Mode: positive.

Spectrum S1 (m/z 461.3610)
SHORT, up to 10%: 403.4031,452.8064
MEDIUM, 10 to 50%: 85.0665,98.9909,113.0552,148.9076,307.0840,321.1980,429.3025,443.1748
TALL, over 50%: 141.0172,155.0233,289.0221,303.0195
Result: Ion formula C29H49O4+; adduct and structure open. A better scan would help confirm this. Some main peaks are unassigned, so the spectrum may be mixed. Observed at 16.7 min.

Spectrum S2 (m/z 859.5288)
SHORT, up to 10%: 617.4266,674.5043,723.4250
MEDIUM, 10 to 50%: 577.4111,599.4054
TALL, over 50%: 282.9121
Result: Best ion formula, uncertain: C43H81NaO13P+. A better scan would help confirm this. Observed at 16.7 min.

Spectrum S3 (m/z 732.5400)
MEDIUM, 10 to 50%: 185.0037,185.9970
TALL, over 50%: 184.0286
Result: Best ion formula, uncertain: C40H77NO8P+. What was isolated is the M+2 isotope of that ion. Observed at 16.8 min.

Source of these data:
Source: Homo sapiens
Mass spectrometer: LTQ Velos ETD
Preparation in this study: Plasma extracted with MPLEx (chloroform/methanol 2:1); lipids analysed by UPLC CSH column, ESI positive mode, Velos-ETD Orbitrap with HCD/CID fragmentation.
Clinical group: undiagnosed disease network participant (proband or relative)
Material: blood plasma
Method: LC-MS/MS lipidomics, positive mode
Title: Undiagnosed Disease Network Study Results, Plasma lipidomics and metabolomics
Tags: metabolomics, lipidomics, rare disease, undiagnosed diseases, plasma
